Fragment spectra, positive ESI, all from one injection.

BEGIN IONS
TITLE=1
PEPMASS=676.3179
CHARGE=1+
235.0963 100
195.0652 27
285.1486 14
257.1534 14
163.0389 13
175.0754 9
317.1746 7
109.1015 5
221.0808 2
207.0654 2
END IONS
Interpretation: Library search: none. Ranked ion formulas (unconfirmed): C31H50NO15+ 0.85. Top candidate: [M+NH4]+ of C31H46O15. Assuming C31H50NO15+: assigned ions: 317.1746 C19H25O4+, 285.1486 C18H21O3+, 257.1534 C17H21O2+, 235.0963 C13H15O4+, 195.0652 C10H11O4+, 175.0754 C11H11O2+, 163.0389 C9H7O3+, 109.1015 C8H13+. Retention time: 4.6 min.

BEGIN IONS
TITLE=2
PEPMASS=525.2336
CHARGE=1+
153.0182 100 C7H5O4+
135.1169 62 C10H15+
193.1587 59 C13H21O+
211.1691 54 C13H23O2+
175.1481 37 C13H19+
109.1015 36 C8H13+
171.0287 22 C7H7O5+
119.0857 20 C9H11+
315.0709 17 C13H15O9+
297.0601 14 C13H13O8+
133.1013 7 C10H13+
127.0390 7 C6H7O3+
137.0956 6 C9H13O+
95.0856 6 C7H11+
151.1483 5 C11H19+
121.1013 5 C9H13+
123.0805 5 C8H11O+
149.1324 4 C11H17+
END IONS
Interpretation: Ion C26H37O11+, likely [M+H]+ of C26H36O11; structure open. Likely class: Fatty Acyls. Retention time: 4.9 min.
Structure candidates for C26H36O11 [M+H]+, most likely first: CC1=CC(=O)CC(C)(C)C1CCC(C)OC1OC(COC(=O)c2cc(O)c(O)c(O)c2)C(O)C(O)C1O 0.30 | something else 0.70

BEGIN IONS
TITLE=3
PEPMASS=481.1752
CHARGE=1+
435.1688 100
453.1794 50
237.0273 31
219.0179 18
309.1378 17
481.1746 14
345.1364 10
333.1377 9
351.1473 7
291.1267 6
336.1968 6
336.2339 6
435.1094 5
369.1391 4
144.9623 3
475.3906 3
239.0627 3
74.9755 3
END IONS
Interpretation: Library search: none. Ranked ion formulas (unconfirmed): C21H29N4O7S+ 0.28. Precursor loses CO to 453.1794, CH2O2 to 435.1688. Retention time: 5.8 min.

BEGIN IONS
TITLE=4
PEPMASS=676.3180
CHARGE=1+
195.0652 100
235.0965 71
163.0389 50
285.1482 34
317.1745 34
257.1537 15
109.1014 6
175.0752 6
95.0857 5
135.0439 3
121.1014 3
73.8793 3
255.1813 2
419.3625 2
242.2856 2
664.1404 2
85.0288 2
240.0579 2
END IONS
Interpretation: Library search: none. Ranked ion formulas (unconfirmed): C31H50NO15+ 0.78. Top candidate: [M+NH4]+ of C31H46O15. Assuming C31H50NO15+: fragments: 317.1745 C19H25O4+, 285.1482 C18H21O3+, 257.1537 C17H21O2+, 235.0965 C13H15O4+, 195.0652 C10H11O4+, 175.0752 C11H11O2+, 163.0389 C9H7O3+, 109.1014 C8H13+, 95.0857 C7H11+. Retention time: 4.6 min.

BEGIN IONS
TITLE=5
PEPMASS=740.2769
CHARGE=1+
211.0964 100 C11H15O4+
153.0186 51 C7H5O4+
163.0755 39 C10H11O2+
193.0858 33 C11H13O3+
131.0497 18 C9H7O+
416.1132 10
315.0725 7
301.0708 6 C16H13O6+
255.0521 6
179.0716 6
233.0813 6 C13H13O4+
462.4482 6
171.0303 5
111.0045 5
END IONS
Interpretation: Ion C34H46NO17+, likely [M+NH4]+ of C34H42O17; structure open. Retention time: 4.5 min.

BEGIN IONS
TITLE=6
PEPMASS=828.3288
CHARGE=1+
235.0964 100 C13H15O4+
195.0652 31 C10H11O4+
153.0184 25 C7H5O4+
285.1480 15 C18H21O3+
257.1537 13 C17H21O2+
163.0389 13 C9H7O3+
315.0714 9 C13H15O9+
175.0756 7 C11H11O2+
317.1739 6
109.1016 5 C8H13+
171.0292 5 C7H7O5+
297.0612 4
621.7831 2
449.7379 2
402.6710 2
226.1171 2
121.9878 2
221.0815 2
END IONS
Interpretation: Tentative composition C38H54NO19+. Retention time: 4.8 min.

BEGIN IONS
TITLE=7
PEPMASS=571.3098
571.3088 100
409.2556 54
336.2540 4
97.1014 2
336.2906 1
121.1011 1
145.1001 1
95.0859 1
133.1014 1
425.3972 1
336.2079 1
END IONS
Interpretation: Tentative composition C29H47O11+. Another ion of the same compound would help confirm this. Retention time: 5.8 min.

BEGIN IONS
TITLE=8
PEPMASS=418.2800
211.1692 100 C13H23O2+
193.1587 49 C13H21O+
135.1169 29 C10H15+
358.1025 20
400.1134 19
175.1479 19 C13H19+
313.0833 18
109.1019 16 C8H13+
295.0730 13
336.1223 12
119.0861 10 C9H11+
271.0720 7
373.2214 6 C19H33O7+ (loss of C2H7N)
151.1481 5 C11H19+
336.1600 5
331.0951 5
155.1611 5
354.1058 4
END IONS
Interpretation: Ion C21H40NO7+, likely [M+NH4]+ of C21H36O7; structure open. Retention time: 4.8 min.

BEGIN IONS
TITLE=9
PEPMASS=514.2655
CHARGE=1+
235.0963 100 C13H15O4+
195.0651 28 C10H11O4+
163.0389 22 C9H7O3+
257.1534 18 C17H21O2+
175.0752 17 C11H11O2+
285.1482 14
109.1015 8 C8H13+
317.1737 4
221.0800 3
95.0859 2
147.0442 2
END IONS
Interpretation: Tentative composition C25H40NO10+. Another ion of the same compound would help confirm this. Retention time: 5.3 min.

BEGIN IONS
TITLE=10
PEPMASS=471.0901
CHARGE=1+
471.0898 100 C21H20NaO11+ (precursor)
185.0420 26 C6H10NaO5+
309.0367 16 C15H10NaO6+
308.0289 5 C15H9NaO6+•
425.1464 1
349.8845 1
127.8677 1
76.8892 1
END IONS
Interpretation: [M+Na]+ of C21H20O11; probably Kaempferol-3-O-glucoside, O=c1c(OC2OC(CO)C(O)C(O)C2O)c(-c2ccc(O)cc2)oc2cc(O)cc(O)c12 or a near isomer. Likely class: Flavonoids. Retention time: 4.7 min.
Structure candidates for C21H20O11 [M+Na]+, most likely first: Kaempferol-3-O-glucoside, O=c1c(OC2OC(CO)C(O)C(O)C2O)c(-c2ccc(O)cc2)oc2cc(O)cc(O)c12 0.81 | kaempferol 3-O-glucofuranoside, O=c1c(OC2OC(C(O)CO)C(O)C2O)c(-c2ccc(O)cc2)oc2cc(O)cc(O)c12 0.04 | something else 0.15

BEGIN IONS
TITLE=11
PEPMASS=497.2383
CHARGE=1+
235.0962 100 C13H15O4+
175.0752 32 C11H11O2+
195.0648 21 C10H11O4+
163.0388 18 C9H7O3+
257.1539 15 C17H21O2+
109.1014 8 C8H13+
285.1473 7
147.0446 4
111.9477 3
178.1012 3
95.0863 3
83.8791 3
207.0648 3
135.0452 3
END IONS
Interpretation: Tentative composition C25H37O10+. Retention time: 5.3 min.

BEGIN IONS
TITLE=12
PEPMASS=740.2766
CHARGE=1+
211.0966 100 C11H15O4+
153.0182 28 C7H5O4+
163.0755 25 C10H11O2+
193.0864 20 C11H13O3+
131.0493 11 C9H7O+
297.0600 8 C13H13O8+
301.0701 8 C16H13O6+
171.0291 7 C7H7O5+
336.1124 6
115.1099 5
181.0858 5 C10H13O3+
313.8166 5
469.5312 5
341.7889 5
249.1340 5 C11H21O6+
145.0928 5
END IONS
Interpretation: Ion C34H46NO17+, likely [M+NH4]+ of C34H42O17; structure open. Retention time: 4.6 min.

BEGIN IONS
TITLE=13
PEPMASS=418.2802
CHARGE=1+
211.1692 100 C13H23O2+
193.1587 64 C13H21O+
135.1169 44 C10H15+
175.1481 32 C13H19+
109.1015 24 C8H13+
119.0857 19 C9H11+
133.1011 6 C10H13+
95.0860 4
121.1012 4
137.0960 3
151.1480 3
123.0808 3
END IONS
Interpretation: Ion C21H40NO7+, likely [M+NH4]+ of C21H36O7; structure open. Retention time: 4.8 min.

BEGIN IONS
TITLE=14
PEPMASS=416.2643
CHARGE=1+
191.1429 100 C13H19O+
133.1012 96 C10H13+
209.1535 43 C13H21O2+
137.0961 34 C9H13O+
149.1322 10 C11H17+
173.1325 5 C13H17+
163.1478 4 C12H19+
107.0859 4 C8H11+
135.0805 4
127.0395 2
121.1008 2
END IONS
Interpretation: Ion C21H38NO7+, likely [M+NH4]+ of C21H34O7; structure open. Retention time: 4.7 min.

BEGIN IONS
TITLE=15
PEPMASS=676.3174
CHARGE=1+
235.0965 100 C13H15O4+
195.0656 28 C10H11O4+
285.1483 19 C18H21O3+
257.1538 12 C17H21O2+
163.0388 11 C9H7O3+
175.0762 11 C11H11O2+
317.1723 11
109.1016 11 C8H13+
289.0344 6 C14H9O7+
491.0611 5
462.1125 5
660.4850 5
126.1068 4
END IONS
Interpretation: Tentative composition C31H50NO15+. Another ion of the same compound would help confirm this. Retention time: 4.6 min.

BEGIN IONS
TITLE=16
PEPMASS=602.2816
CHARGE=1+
235.1329 100 C14H19O3+
253.1431 99 C14H21O4+
217.1223 65 C14H17O2+
211.1328 27 C12H19O3+
397.1858 20 C20H29O8+
193.1224 19 C12H17O2+
207.1385 16 C13H19O2+
127.0391 16 C6H7O3+
109.0287 15 C6H5O2+
121.0649 14 C8H9O+
143.0706 12 C7H11O3+
271.1537 11 C14H23O5+
187.0599 10 C8H11O5+
229.1434 10 C12H21O4+
175.1111 10 C12H15O+
139.0754 9 C8H11O2+
157.0865 9 C8H13O3+
415.1964 8 C20H31O9+
END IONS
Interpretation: Ion C28H44NO13+, likely [M+NH4]+ of C28H40O13; structure open. Retention time: 5.0 min.

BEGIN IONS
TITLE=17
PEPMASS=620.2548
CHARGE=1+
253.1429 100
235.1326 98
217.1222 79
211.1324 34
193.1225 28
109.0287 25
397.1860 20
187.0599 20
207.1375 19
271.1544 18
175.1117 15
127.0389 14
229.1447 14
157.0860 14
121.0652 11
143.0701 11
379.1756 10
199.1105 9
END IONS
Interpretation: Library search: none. No formula scored well. Fragments with one fitting formula: 157.0860 C8H13O3+, 143.0701 C7H11O3+, 127.0389 C6H7O3+, 121.0652 C8H9O+, 109.0287 C6H5O2+. Retention time: 4.7 min.

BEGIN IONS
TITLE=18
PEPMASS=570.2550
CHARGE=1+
361.1643 100 C20H25O6+
343.1542 17 C20H23O5+
189.0909 16 C12H13O2+
181.0860 14 C10H13O3+
317.1391 13 C18H21O5+
167.0710 10 C9H11O3+
207.1011 7 C12H15O3+
315.1234 6 C18H19O5+
336.1845 5
395.6956 5
299.1324 4
259.7976 4
285.1110 4
278.1156 4
231.9429 4
90.0321 4
82.1065 3
77.9466 3
END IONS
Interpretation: Tentatively COc1cc(C2Oc3c(OC)cc(CCCO)cc3C2COC2OC(CO)C(O)C(O)C2O)cc(OC)c1O or a related isomer (C27H36O12, [M+NH4]+). Likely class: 2-arylbenzofuran flavonoids. Retention time: 4.6 min.

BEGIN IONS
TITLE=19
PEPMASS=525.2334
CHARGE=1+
153.0183 100 C7H5O4+
211.1691 69 C13H23O2+
135.1165 62 C10H15+
193.1587 55 C13H21O+
109.1015 39 C8H13+
175.1481 33 C13H19+
171.0293 28 C7H7O5+
119.0856 24 C9H11+
525.2278 21 C26H37O11+ (precursor)
297.0605 20 C13H13O8+
315.0718 19 C13H15O9+
149.1327 15 C11H17+
121.1012 10 C9H13+
291.2682 10
309.2785 10
133.1010 10 C10H13+
95.0862 10 C7H11+
127.0383 8 C6H7O3+
END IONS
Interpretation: Ion C26H37O11+, likely [M+H]+ of C26H36O11; structure open. Retention time: 5.0 min.
Structure candidates for C26H36O11 [M+H]+, most likely first: CC1=CC(=O)CC(C)(C)C1CCC(C)OC1OC(COC(=O)c2cc(O)c(O)c(O)c2)C(O)C(O)C1O 0.30 | something else 0.70

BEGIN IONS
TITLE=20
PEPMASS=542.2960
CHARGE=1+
235.0962 100 C13H15O4+
195.0651 44 C10H11O4+
163.0388 34 C9H7O3+
285.1489 31 C18H21O3+
257.1527 29
109.1015 10 C8H13+
317.1754 9 C19H25O4+
175.0747 8 C11H11O2+
433.9855 4
299.9477 4
309.2075 4
59.8891 3
END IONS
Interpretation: Ion C27H44NO10+, likely [M+NH4]+ of C27H40O10; structure open. Retention time: 5.3 min.

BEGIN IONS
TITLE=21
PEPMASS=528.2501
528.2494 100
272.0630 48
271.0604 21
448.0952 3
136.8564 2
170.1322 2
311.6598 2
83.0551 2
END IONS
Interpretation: Tentative composition C24H40NaO11+. What was isolated is the M+1 isotope of that ion. Retention time: 5.4 min.

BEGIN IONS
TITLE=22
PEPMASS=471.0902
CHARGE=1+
471.0895 100 C21H20NaO11+ (precursor)
185.0419 25 C6H10NaO5+
309.0372 11 C15H10NaO6+
308.0289 4 C15H9NaO6+•
231.7617 4
168.9383 4
453.3442 3
51.0024 3
END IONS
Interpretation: Tentatively Kaempferol-3-O-glucoside, O=c1c(OC2OC(CO)C(O)C(O)C2O)c(-c2ccc(O)cc2)oc2cc(O)cc(O)c12 or a related isomer (C21H20O11, [M+Na]+). Likely class: Flavonoids. Retention time: 4.8 min.
Structure candidates for C21H20O11 [M+Na]+, most likely first: Kaempferol-3-O-glucoside, O=c1c(OC2OC(CO)C(O)C(O)C2O)c(-c2ccc(O)cc2)oc2cc(O)cc(O)c12 0.64 | kaempferol 3-O-glucofuranoside, O=c1c(OC2OC(C(O)CO)C(O)C2O)c(-c2ccc(O)cc2)oc2cc(O)cc(O)c12 0.05 | something else 0.31

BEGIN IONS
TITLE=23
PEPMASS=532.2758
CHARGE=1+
303.1588 100
195.0650 30 C10H11O4+
235.0957 24 C13H15O4+
275.1649 17 C17H23O3+
285.1484 14 C18H21O3+
335.1853 14 C19H27O5+
163.0392 12 C9H7O3+
317.1728 9
71.0498 8 C4H7O+
400.2055 7
448.9595 6
175.0751 6 C11H11O2+
74.0676 5
END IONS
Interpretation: Ion C25H42NO11+, likely [M+NH4]+ of C25H38O11; structure open. Likely class: Organooxygen compounds. Retention time: 4.4 min.
Structure candidates for C25H38O11 [M+NH4]+, most likely first: Cinnacasside E, COC(=O)Cc1cc(O)cc(CC=C(C)CCC(O)C(C)(C)O)c1OC1OC(CO)C(O)C(O)C1O 0.06 | COC(=O)Cc1cc(O)c(CC=C(C)CCC(O)C(C)(C)O)cc1OC1OC(CO)C(O)C(O)C1O 0.05 | something else 0.89

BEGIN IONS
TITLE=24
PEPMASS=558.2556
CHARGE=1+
153.0182 100 C7H5O4+
133.1013 74 C10H13+
173.1327 40 C13H17+
315.0724 37
191.1427 37 C13H19O+
171.0290 29 C7H7O5+
297.0607 25 C13H13O8+
127.0391 7 C6H7O3+
129.9480 5
277.8456 5
485.8615 5
95.0861 5 C7H11+
END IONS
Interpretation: Ion C26H40NO12+, likely [M+NH4]+ of C26H36O12; structure open. Retention time: 4.5 min.

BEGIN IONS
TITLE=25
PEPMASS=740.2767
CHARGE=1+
211.0963 100 C11H15O4+
163.0753 43 C10H11O2+
153.0181 34 C7H5O4+
193.0859 33 C11H13O3+
131.0495 19 C9H7O+
257.0796 9
171.0286 8 C7H7O5+
131.0405 6
167.0687 6
609.0781 5
280.1984 5
233.0837 5
260.8951 5
315.0697 5
443.8894 5
671.1121 5
53.9203 5
149.8857 4
END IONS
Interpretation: Ion C34H46NO17+, likely [M+NH4]+ of C34H42O17; structure open. Retention time: 4.5 min.

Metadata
Species: Fuchsia procumbens
Mass spectrometer: Orbitrap Fusion
Study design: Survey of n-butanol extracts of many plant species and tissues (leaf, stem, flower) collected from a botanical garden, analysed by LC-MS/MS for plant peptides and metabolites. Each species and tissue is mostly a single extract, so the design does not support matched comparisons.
Setting: botanical garden, adult live plants
Material: leaf
Study: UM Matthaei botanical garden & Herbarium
Keywords: Plant peptides
